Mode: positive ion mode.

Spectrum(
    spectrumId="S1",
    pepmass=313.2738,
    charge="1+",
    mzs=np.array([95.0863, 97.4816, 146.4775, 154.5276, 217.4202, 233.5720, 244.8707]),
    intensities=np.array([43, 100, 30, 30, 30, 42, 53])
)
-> Ion formula probably C19H37O3+. This scan alone may not settle the call. Much of the strong signal is not assigned to this ion. The spectrum may be mixed. RT = 3.8 min Collision energy 25.

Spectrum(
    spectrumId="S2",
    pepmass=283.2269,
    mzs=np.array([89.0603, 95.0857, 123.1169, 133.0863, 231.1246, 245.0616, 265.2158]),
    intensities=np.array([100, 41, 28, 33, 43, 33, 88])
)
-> Likely formula C17H30O3 ([M+H]+, ion C17H31O3+). (p = 0.85) The spectrum may be mixed. RT = 4.6 min Collision energy 25.
Peaks: 95.0857 = C7H11+; 123.1169 = C9H15+

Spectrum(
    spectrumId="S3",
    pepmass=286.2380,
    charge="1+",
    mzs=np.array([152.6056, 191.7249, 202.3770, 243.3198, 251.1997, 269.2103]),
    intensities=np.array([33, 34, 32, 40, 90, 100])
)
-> The ion is C16H32NO3+. This scan alone may not settle the call. RT = 4.0 min Collision energy 25.

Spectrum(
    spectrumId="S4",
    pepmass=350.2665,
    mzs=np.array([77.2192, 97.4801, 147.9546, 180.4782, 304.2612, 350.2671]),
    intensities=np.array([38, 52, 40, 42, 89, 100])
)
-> Ion formula probably C19H37NNaO3+. This scan alone may not settle the call. RT = 4.5 min Collision energy 25.

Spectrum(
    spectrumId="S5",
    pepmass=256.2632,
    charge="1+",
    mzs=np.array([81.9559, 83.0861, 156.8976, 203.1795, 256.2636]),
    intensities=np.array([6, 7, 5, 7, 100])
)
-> Ion formula probably C16H34NO+. This scan alone may not settle the call. RT = 4.4 min Collision energy 25.

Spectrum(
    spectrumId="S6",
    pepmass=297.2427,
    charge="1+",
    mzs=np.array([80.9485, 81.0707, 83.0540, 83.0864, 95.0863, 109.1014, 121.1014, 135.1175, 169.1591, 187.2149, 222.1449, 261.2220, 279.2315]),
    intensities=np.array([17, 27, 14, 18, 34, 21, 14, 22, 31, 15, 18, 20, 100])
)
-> The ion is C18H33O3+. (p = 1.00). RT = 3.9 min Collision energy 25.
Peaks: 81.0707 = C6H9+; 83.0864 = C6H11+; 95.0863 = C7H11+; 109.1014 = C8H13+; 121.1014 = C9H13+; 135.1175 = C10H15+; 169.1591 = C11H21O+; 261.2220 = C18H29O+ (2 H2O lost)

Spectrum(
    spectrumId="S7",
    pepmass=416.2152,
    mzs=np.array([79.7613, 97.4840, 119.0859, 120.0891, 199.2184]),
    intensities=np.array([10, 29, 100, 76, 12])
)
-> Ion formula probably C24H31O6+. The selected precursor is its M+1 isotope peak. RT = 4.0 min Collision energy 25.

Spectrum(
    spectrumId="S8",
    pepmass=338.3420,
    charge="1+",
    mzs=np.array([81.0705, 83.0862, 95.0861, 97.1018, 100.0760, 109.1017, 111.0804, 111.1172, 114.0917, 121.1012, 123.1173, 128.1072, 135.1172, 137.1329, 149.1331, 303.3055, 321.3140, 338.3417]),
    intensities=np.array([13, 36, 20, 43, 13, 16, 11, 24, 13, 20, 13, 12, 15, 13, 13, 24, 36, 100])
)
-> Likely formula C22H43NO ([M+H]+, ion C22H44NO+). (p = 0.94). RT = 3.9 min Collision energy 25.
Peaks: 81.0705 = C6H9+; 83.0862 = C6H11+; 95.0861 = C7H11+; 97.1018 = C7H13+; 100.0760 = C5H10NO+; 109.1017 = C8H13+; 111.0804 = C7H11O+; 111.1172 = C8H15+; 114.0917 = C6H12NO+; 121.1012 = C9H13+; 123.1173 = C9H15+; 128.1072 = C7H14NO+; 135.1172 = C10H15+; 137.1329 = C10H17+; 149.1331 = C11H17+; 303.3055 = C22H39+ (H2O + NH3 lost); 338.3417 = precursor

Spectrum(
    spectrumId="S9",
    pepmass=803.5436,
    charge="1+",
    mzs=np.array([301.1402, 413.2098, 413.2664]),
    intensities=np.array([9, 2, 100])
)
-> Ion formula probably C48H76NaO8+. RT = 4.3 min Collision energy 25.

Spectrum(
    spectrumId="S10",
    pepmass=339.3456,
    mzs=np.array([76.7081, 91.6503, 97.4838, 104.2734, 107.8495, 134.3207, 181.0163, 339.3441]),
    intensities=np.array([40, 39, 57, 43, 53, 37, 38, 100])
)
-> The ion is C22H44NO+. The selected precursor is its M+1 isotope peak. RT = 3.8 min Collision energy 25.

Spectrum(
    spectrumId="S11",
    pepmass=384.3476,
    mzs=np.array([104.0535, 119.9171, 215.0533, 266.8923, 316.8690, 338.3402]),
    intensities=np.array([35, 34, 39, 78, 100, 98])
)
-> The ion is C23H46NO3+. This scan alone may not settle the call. Much of the strong signal is not assigned to this ion. RT = 3.9 min Collision energy 25.

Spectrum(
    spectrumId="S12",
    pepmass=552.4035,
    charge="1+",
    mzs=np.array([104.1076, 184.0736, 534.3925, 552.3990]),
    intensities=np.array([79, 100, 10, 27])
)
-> Likely formula C28H58NO7P ([M+H]+, ion C28H59NO7P+). Class: Glycerophospholipids. (p = 0.97). RT = 3.6 min Collision energy 25.
Peaks: 104.1076 = C5H14NO+; 184.0736 = C5H15NO4P+; 552.3990 = precursor

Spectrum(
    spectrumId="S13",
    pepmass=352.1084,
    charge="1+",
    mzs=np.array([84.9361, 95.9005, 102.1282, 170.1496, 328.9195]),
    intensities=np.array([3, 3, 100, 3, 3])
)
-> By mass alone: 102.1282 C6H16N+. Formula candidates: C9H22NO13+ (60% of fragment height). RT = 3.6 min Collision energy 25.

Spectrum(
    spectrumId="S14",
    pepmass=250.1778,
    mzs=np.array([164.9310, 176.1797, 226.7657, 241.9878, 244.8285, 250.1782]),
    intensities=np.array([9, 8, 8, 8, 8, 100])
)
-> The ion is C13H25NNaO2+. Another ion of the same compound would help confirm this. RT = 3.8 min Collision energy 25.

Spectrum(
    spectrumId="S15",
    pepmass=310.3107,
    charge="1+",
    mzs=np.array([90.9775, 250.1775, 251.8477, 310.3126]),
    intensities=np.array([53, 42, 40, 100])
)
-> Ion formula probably C20H40NO+. Much of the strong signal is not assigned to this ion. RT = 3.9 min Collision energy 25.

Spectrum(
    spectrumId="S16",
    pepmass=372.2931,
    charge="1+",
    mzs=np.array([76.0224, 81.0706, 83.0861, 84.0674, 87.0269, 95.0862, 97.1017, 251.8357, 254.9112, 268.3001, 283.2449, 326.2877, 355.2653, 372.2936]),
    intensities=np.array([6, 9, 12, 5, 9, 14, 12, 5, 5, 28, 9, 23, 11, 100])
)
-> Likely formula C21H41NO2S ([M+H]+, ion C21H42NO2S+). RT = 4.5 min Collision energy 25.

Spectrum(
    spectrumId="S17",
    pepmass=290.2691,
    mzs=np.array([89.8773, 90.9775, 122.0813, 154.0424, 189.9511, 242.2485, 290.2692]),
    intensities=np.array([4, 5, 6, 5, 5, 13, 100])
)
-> Ion formula probably C16H36NO3+. (p = 0.68). RT = 3.7 min Collision energy 25.
Peaks: 122.0813 = C4H12NO3+; 242.2485 = C15H32NO+ (CH4O2 lost); 290.2692 = precursor

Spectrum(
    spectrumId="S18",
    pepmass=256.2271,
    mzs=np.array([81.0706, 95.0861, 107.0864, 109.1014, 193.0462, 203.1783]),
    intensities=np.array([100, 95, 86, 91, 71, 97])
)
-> Ion formula probably C15H30NO2+. (p = 0.89). RT = 4.1 min Collision energy 25.
Peaks: 81.0706 = C6H9+; 95.0861 = C7H11+; 107.0864 = C8H11+; 109.1014 = C8H13+

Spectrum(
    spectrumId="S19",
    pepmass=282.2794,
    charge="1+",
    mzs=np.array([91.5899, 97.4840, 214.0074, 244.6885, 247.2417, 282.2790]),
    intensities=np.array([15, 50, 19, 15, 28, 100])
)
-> Ion formula probably C18H36NO+. This scan alone may not settle the call. RT = 3.8 min Collision energy 25.

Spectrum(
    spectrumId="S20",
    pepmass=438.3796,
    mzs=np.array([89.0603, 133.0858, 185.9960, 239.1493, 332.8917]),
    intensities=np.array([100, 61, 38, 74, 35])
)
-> Likely formula C23H48O6 ([M+NH4]+, ion C23H52NO6+). Class: Organooxygen compounds. This scan alone may not settle the call. (p = 0.85). RT = 4.0 min Collision energy 25.
Peaks: 239.1493 = C10H23O6+
Chance of each structure for C23H48O6 [M+NH4]+: 2-[2-[2-[2-(2-tridecoxyethoxy)ethoxy]ethoxy]ethoxy]ethanol, CCCCCCCCCCCCCOCCOCCOCCOCCOCCO 0.12; CCCCCCCCCCCC(C)OCCOCCOCCOCCOCCO (in silico) 0.04; something else 0.84

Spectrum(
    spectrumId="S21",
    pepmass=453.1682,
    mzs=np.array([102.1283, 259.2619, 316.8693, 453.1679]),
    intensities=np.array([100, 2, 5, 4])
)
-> Ion formula probably C24H30KO6+. Another ion of the same compound would help confirm this. Much of the strong signal is not assigned to this ion. The spectrum may be mixed. RT = 3.8 min Collision energy 25.

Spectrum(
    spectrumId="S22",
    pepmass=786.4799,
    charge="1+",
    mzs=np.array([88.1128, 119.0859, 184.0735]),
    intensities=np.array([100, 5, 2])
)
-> By mass alone: 119.0859 C9H11+, 88.1128 C5H14N+. RT = 4.2 min Collision energy 25.

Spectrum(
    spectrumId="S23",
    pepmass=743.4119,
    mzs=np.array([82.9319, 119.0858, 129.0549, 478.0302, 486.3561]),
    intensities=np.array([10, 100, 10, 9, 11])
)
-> By mass alone: 119.0858 C9H11+. Formula candidates: C40H59N2O11+ (73% of fragment height). RT = 4.2 min Collision energy 25.

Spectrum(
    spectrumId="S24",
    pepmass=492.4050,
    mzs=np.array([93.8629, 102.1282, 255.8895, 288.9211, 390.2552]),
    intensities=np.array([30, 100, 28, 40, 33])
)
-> Ion formula probably C30H54NO4+. Much of the strong signal is not assigned to this ion. RT = 4.4 min Collision energy 25.

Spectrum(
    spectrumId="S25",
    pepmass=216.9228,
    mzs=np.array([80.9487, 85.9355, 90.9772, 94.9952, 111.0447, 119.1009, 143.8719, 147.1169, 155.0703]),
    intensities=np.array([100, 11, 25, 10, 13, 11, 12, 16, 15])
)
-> Reads as salt cluster ion (C2H2O4ClNa4+). (p = 0.97) The spectrum may be mixed. RT = 4.0 min Collision energy 25.

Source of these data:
Organism or sample type: Homo sapiens
Mass spectrometer: Thermo Q Exactive Orbitrap
Method: positive ion mode
Strain: RCC4
Material: renal cancer cells
Medium: DMEM with 10% fetal bovine serum
Genotype: STBD1 knockdown (shSTBD1)
Extract: methanol-chloroform lipid extraction
Project: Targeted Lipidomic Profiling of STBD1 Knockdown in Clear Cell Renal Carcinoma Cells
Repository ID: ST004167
